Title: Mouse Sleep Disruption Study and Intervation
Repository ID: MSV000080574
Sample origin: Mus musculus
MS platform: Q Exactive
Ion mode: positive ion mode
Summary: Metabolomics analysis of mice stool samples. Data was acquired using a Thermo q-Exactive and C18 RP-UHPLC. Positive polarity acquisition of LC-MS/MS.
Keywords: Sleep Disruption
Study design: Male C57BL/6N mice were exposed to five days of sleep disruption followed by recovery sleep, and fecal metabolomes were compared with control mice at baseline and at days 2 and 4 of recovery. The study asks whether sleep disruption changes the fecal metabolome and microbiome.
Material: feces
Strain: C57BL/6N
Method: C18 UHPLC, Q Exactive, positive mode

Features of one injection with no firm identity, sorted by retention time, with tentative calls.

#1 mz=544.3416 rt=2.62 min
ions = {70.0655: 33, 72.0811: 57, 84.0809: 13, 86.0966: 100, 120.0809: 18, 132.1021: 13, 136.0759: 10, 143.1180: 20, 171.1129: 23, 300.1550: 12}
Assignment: Low-mass fragments fit 86.0966 C5H12N+, 84.0809 C5H10N+, 72.0811 C4H10N+, 70.0655 C4H8N+. Often a marker: 86.0966 (leucine or isoleucine immonium), 70.0655 (proline immonium); isomers are possible.

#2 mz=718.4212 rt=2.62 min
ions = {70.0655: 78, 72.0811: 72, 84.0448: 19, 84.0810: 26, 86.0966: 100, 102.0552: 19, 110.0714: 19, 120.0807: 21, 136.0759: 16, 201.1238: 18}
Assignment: Ion formula probably C32H64NO16+. Another ion of the same compound would help confirm this.

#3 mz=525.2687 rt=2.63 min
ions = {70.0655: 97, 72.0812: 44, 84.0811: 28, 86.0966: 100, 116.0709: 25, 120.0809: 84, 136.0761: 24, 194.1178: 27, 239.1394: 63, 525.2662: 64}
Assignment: Low-mass fragments fit 116.0709 C5H10NO2+, 86.0966 C5H12N+, 84.0811 C5H10N+, 72.0812 C4H10N+, 70.0655 C4H8N+. Often a marker: 86.0966 (leucine or isoleucine immonium), 84.0811 (lysine or pipecolate immonium), 70.0655 (proline immonium); isomers are possible.

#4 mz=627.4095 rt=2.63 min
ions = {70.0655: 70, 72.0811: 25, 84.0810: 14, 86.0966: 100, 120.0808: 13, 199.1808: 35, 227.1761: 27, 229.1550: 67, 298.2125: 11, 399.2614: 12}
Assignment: Main product ions: 86.0966 C5H12N+, 70.0655 C4H8N+. Ion formula probably C30H55N6O8+.

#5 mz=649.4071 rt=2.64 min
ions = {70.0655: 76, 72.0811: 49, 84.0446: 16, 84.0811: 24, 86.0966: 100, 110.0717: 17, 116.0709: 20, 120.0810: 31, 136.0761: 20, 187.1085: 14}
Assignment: Low-mass fragments fit 116.0709 C5H10NO2+, 86.0966 C5H12N+, 84.0811 C5H10N+, 72.0811 C4H10N+, 70.0655 C4H8N+. Often a marker: 86.0966 (leucine or isoleucine immonium), 84.0811 (lysine or pipecolate immonium), 70.0655 (proline immonium); isomers are possible.

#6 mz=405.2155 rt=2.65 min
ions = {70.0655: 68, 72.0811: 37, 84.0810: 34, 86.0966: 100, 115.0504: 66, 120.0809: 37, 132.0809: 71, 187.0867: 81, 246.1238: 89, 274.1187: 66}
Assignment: Peaks explained: 246.1238 C13H16N3O2+, 187.0867 C11H11N2O+, 132.0809 C9H10N+, 86.0966 C5H12N+. Ion C20H29N4O5+, likely [M+H]+ of C20H28N4O5; structure open. Likely class: Carboxylic acids and derivatives.
Candidates for C20H28N4O5 [M+H]+, with the chance of each: 0.22 CCC(C)C(NC(=O)C(Cc1c[nH]c2ccccc12)NC(=O)C(N)CO)C(=O)O | 0.09 CC(C)CC(NC(=O)C(Cc1c[nH]c2ccccc12)NC(=O)C(N)CO)C(=O)O | 0.69 not listed

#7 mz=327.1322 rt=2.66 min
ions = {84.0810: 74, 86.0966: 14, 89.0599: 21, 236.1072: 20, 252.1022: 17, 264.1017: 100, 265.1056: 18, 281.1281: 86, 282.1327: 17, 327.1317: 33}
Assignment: Neutral losses: CH2O2 to 281.1281. Fragments: 281.1281 C17H17N2O2+, 264.1017 C17H14NO2+, 84.0810 C5H10N+. Ion C18H19N2O4+, likely [M+H]+ of C18H18N2O4; structure open.
Candidates for C18H18N2O4 [M+H]+, with the chance of each: 0.18 NC(CCCCN1C(=O)c2cccc3cccc(c23)C1=O)C(=O)O (in silico) | 0.82 not listed

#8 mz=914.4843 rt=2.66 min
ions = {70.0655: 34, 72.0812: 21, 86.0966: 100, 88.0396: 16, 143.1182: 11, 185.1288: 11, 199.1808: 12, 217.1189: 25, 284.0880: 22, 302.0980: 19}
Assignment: Assigned ions: 88.0396 C3H6NO2+, 86.0966 C5H12N+, 72.0812 C4H10N+, 70.0655 C4H8N+. Ion formula probably C40H68N9O15+.

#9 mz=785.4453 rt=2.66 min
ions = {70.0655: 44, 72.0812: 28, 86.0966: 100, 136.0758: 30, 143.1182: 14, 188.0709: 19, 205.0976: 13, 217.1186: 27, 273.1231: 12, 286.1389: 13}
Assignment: Low-mass fragments fit 86.0966 C5H12N+, 72.0812 C4H10N+, 70.0655 C4H8N+. Often a marker: 86.0966 (leucine or isoleucine immonium), 70.0655 (proline immonium); isomers are possible.

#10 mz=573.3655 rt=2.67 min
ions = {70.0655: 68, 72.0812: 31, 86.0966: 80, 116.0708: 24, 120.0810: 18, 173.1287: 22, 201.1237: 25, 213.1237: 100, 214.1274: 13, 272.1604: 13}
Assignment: Low-mass fragments fit 116.0708 C5H10NO2+, 86.0966 C5H12N+, 72.0812 C4H10N+, 70.0655 C4H8N+. Often a marker: 86.0966 (leucine or isoleucine immonium), 70.0655 (proline immonium); isomers are possible.

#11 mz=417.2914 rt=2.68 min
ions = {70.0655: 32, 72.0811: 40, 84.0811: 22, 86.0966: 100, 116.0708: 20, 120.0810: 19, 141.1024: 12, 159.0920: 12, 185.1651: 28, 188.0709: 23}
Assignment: Low-mass fragments fit 116.0708 C5H10NO2+, 86.0966 C5H12N+, 84.0811 C5H10N+, 72.0811 C4H10N+, 70.0655 C4H8N+. Often a marker: 86.0966 (leucine or isoleucine immonium), 84.0811 (lysine or pipecolate immonium), 70.0655 (proline immonium); isomers are possible.

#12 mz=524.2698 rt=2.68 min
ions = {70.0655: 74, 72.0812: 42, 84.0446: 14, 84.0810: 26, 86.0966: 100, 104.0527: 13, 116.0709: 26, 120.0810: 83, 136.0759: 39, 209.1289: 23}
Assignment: Low-mass fragments fit 116.0709 C5H10NO2+, 86.0966 C5H12N+, 84.0810 C5H10N+, 72.0812 C4H10N+, 70.0655 C4H8N+. Often a marker: 86.0966 (leucine or isoleucine immonium), 84.0810 (lysine or pipecolate immonium), 70.0655 (proline immonium); isomers are possible.

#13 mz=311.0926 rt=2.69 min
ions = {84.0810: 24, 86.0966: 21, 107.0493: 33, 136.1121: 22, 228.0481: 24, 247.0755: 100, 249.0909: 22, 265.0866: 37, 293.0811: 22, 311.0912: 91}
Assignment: Neutral losses: H2O to 293.0811, CH2O2 to 265.0866, CH2O2 + H2O to 247.0755. Low-mass fragments fit 136.1121 C9H14N+, 86.0966 C5H12N+, 84.0810 C5H10N+. Often a marker: 86.0966 (leucine or isoleucine immonium), 84.0810 (lysine or pipecolate immonium); isomers are possible.

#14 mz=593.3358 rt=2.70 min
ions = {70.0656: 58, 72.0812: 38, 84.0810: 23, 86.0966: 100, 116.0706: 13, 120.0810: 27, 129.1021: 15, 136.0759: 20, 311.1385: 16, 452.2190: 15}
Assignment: Low-mass fragments fit 116.0706 C5H10NO2+, 86.0966 C5H12N+, 84.0810 C5H10N+, 72.0812 C4H10N+, 70.0656 C4H8N+. Often a marker: 86.0966 (leucine or isoleucine immonium), 84.0810 (lysine or pipecolate immonium), 70.0656 (proline immonium); isomers are possible.

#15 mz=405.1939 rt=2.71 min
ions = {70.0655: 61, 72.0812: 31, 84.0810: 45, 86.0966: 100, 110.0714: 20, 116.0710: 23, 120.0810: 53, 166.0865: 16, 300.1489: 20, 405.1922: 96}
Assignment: Low-mass fragments fit 116.0710 C5H10NO2+, 86.0966 C5H12N+, 84.0810 C5H10N+, 72.0812 C4H10N+, 70.0655 C4H8N+. Often a marker: 86.0966 (leucine or isoleucine immonium), 84.0810 (lysine or pipecolate immonium), 70.0655 (proline immonium); isomers are possible.

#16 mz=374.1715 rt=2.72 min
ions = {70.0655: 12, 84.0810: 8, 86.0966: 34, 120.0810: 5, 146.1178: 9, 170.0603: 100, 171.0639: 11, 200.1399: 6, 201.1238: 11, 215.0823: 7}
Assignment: Ion formula probably C19H24N3O5+.

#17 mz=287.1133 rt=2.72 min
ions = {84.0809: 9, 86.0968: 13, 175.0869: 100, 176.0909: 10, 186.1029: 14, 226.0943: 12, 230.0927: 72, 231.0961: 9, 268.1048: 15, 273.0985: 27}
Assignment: Fragment formulas: 230.0927 C12H12N3O2+, 175.0869 C10H11N2O+. Ion C14H15N4O3+, likely [M+H]+ of C14H14N4O3; structure open.
Candidates for C14H14N4O3 [M+H]+, with the chance of each: 0.24 10-(methoxymethyl)-7,8-dimethylbenzo[g]pteridine-2,4-dione, COCn1c2nc(=O)[nH]c(=O)c-2nc2cc(C)c(C)cc21 | 0.76 not listed

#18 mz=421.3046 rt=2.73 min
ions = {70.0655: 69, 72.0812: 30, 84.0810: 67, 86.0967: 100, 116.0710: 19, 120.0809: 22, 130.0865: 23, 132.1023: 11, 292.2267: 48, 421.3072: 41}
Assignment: Ion formula probably C24H41N2O4+. This scan alone may not settle the call.

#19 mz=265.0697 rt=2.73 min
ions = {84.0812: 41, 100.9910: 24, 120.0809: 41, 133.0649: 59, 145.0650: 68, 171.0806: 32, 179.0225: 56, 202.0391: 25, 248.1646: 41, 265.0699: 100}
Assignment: The ion is C12H10N4NaO2+. Another ion of the same compound would help confirm this.

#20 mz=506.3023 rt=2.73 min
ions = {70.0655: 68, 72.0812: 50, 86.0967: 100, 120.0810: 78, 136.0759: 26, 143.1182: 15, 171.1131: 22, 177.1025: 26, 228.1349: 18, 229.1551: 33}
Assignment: Low-mass fragments fit 86.0967 C5H12N+, 72.0812 C4H10N+, 70.0655 C4H8N+. Often a marker: 86.0967 (leucine or isoleucine immonium), 70.0655 (proline immonium); isomers are possible.

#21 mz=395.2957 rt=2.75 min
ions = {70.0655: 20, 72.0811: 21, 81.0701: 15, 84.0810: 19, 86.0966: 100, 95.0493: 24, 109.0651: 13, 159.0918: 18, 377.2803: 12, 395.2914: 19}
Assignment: Low-mass fragments fit 159.0918 C10H11N2+, 86.0966 C5H12N+, 84.0810 C5H10N+, 72.0811 C4H10N+, 70.0655 C4H8N+. Often a marker: 159.0918 (tryptophan immonium), 86.0966 (leucine or isoleucine immonium), 84.0810 (lysine or pipecolate immonium); isomers are possible.

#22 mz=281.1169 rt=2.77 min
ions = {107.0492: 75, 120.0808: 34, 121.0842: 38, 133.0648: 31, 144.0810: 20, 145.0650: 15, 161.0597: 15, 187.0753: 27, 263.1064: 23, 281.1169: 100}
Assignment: Neutral losses: H2O to 263.1064. Low-mass fragments fit 144.0810 C10H10N+.

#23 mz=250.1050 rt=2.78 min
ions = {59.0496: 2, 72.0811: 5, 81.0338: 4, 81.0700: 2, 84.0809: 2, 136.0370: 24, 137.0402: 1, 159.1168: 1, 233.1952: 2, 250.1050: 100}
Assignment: Fragments: 136.0370 C5H7NNaO2+, 81.0338 C5H5O+, 72.0811 C4H10N+. Ion C11H17NNaO4+, likely [M+Na]+ of C11H17NO4; structure open.

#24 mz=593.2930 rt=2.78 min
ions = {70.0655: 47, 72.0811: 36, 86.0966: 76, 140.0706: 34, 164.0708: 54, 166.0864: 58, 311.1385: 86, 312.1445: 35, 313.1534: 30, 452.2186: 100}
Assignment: Ion formula probably C32H41N4O7+. This scan alone may not settle the call.

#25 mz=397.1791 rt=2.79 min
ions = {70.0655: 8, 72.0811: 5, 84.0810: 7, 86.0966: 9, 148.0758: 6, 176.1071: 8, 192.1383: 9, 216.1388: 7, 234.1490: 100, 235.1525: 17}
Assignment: Ion formula probably C19H29N2O5S+. This scan alone may not settle the call.

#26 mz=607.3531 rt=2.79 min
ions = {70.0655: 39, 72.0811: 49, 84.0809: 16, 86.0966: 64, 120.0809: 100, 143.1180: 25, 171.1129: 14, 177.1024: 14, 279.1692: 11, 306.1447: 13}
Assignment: Low-mass fragments fit 86.0966 C5H12N+, 84.0809 C5H10N+, 72.0811 C4H10N+, 70.0655 C4H8N+. Often a marker: 86.0966 (leucine or isoleucine immonium), 84.0809 (lysine or pipecolate immonium), 70.0655 (proline immonium); isomers are possible.

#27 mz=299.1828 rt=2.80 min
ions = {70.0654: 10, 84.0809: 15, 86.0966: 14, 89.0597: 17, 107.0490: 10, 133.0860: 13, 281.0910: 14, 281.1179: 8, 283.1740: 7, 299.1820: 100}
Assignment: Low-mass fragments fit 89.0597 C4H9O2+, 86.0966 C5H12N+, 84.0809 C5H10N+, 70.0654 C4H8N+. Often a marker: 89.0597 (polyethylene glycol unit), 86.0966 (leucine or isoleucine immonium), 84.0809 (lysine or pipecolate immonium); isomers are possible.

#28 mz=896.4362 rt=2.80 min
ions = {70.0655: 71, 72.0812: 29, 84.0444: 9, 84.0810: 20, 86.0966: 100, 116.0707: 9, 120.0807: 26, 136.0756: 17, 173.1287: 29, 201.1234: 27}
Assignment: Fragment formulas: 173.1287 C8H17N2O2+, 86.0966 C5H12N+, 72.0812 C4H10N+, 70.0655 C4H8N+. Ion formula probably C39H62N9O15+.

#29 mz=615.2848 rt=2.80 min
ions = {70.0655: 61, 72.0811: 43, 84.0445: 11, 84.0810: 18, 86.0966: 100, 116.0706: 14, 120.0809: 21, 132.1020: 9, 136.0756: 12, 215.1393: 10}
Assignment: Low-mass fragments fit 116.0706 C5H10NO2+, 86.0966 C5H12N+, 84.0810 C5H10N+, 72.0811 C4H10N+, 70.0655 C4H8N+. Often a marker: 86.0966 (leucine or isoleucine immonium), 84.0810 (lysine or pipecolate immonium), 70.0655 (proline immonium); isomers are possible.

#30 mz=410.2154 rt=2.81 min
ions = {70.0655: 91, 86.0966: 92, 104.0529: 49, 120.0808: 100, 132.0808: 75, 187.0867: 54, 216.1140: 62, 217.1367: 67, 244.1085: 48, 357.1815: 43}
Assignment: Low-mass fragments fit 132.0808 C9H10N+, 86.0966 C5H12N+, 70.0655 C4H8N+. Often a marker: 86.0966 (leucine or isoleucine immonium), 70.0655 (proline immonium); isomers are possible.

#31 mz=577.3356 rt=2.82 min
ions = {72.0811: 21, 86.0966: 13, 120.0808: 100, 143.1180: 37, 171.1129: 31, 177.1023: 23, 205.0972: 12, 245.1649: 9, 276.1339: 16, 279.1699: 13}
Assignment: Fragments: 171.1129 C8H15N2O2+, 143.1180 C7H15N2O+. Ion C28H45N6O7+, likely [M+H]+ of C28H44N6O7; structure open.

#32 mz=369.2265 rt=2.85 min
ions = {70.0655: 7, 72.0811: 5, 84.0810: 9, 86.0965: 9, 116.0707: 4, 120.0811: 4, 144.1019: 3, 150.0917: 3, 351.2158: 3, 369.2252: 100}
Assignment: Neutral losses: H2O to 351.2158. Low-mass fragments fit 116.0707 C5H10NO2+, 86.0965 C5H12N+, 84.0810 C5H10N+, 72.0811 C4H10N+, 70.0655 C4H8N+. Often a marker: 86.0965 (leucine or isoleucine immonium), 84.0810 (lysine or pipecolate immonium), 70.0655 (proline immonium); isomers are possible.

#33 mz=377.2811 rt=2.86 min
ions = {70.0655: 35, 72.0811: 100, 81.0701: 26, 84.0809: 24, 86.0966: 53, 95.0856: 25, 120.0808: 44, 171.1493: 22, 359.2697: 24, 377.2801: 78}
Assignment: Neutral losses: H2O to 359.2697. Ion formula probably C22H37N2O3+. This scan alone may not settle the call.

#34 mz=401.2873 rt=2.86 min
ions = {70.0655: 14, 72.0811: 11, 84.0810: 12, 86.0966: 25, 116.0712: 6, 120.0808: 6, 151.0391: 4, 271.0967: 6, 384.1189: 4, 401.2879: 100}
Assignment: Low-mass fragments fit 116.0712 C5H10NO2+, 86.0966 C5H12N+, 84.0810 C5H10N+, 72.0811 C4H10N+, 70.0655 C4H8N+. Often a marker: 86.0966 (leucine or isoleucine immonium), 84.0810 (lysine or pipecolate immonium), 70.0655 (proline immonium); isomers are possible.
